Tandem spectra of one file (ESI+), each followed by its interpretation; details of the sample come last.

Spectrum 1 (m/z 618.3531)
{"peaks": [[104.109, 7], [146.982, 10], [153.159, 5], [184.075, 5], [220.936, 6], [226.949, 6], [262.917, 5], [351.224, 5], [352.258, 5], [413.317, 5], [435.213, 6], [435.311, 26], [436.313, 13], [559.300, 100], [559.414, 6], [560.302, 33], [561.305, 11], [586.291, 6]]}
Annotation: Tentatively the lipid LPC 24:6 (C32H54NO7P, [M+Na]+). This ion alone may not settle the call. It comes off at 6.6 min.

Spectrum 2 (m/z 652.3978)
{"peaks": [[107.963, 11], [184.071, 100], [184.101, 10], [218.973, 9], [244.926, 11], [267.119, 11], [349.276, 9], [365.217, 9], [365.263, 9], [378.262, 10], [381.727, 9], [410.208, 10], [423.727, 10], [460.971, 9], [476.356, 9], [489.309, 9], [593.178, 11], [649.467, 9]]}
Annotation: Best ion formula, uncertain: C35H59NO8P+. It comes off at 6.6 min.

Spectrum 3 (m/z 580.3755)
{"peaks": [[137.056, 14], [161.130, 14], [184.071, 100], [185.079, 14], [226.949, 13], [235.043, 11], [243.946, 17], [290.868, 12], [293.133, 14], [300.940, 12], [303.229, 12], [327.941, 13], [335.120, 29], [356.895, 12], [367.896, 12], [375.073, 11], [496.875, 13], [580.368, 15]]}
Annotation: Best ion formula, uncertain: C32H55NO6P+. This scan alone may not settle the call. Much of the strong signal is not assigned to this ion. It comes off at 6.7 min.

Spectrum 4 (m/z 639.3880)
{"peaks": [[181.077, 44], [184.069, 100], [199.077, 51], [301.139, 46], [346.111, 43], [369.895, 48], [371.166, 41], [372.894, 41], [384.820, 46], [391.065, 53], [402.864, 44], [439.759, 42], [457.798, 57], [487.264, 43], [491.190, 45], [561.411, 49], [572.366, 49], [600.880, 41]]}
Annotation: Best ion formula, uncertain: C34H57NO8P+. The selected precursor is its M+1 isotope peak. It comes off at 6.8 min.

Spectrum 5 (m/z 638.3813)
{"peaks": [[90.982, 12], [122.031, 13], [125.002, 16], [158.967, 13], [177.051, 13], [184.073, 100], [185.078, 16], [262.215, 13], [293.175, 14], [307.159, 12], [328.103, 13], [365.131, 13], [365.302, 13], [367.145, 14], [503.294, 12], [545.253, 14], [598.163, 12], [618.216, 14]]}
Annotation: Tentatively the lipid PC 26:6 (C34H56NO8P, [M+H]+). It comes off at 7.0 min.

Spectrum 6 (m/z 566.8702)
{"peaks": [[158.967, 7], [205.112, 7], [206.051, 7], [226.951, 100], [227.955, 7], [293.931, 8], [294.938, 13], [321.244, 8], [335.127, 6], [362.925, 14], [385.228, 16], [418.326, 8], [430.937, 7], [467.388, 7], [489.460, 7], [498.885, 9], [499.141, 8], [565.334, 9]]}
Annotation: Likely inorganic or metal-containing ion. This scan alone may not settle the call. It comes off at 8.7 min.

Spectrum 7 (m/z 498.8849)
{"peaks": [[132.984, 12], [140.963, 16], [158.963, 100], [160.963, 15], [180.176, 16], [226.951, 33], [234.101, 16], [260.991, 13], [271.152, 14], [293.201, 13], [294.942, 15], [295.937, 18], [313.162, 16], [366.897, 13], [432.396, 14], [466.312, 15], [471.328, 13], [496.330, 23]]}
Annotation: Likely inorganic or metal-containing ion. This scan alone may not settle the call. It comes off at 9.0 min.

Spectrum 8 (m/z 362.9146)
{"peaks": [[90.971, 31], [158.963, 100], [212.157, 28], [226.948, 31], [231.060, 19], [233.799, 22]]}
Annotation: Likely inorganic or metal-containing ion. This scan alone may not settle the call. It comes off at 9.2 min.

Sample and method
Source: Acropora yongei
Mass spectrometer: maXis
Study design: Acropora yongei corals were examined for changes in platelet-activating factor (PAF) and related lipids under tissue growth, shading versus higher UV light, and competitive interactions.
Method: C18 UPLC, positive ESI, maXis Q-TOF
Material: coral tissue extract
Extract: 70% methanol
Project: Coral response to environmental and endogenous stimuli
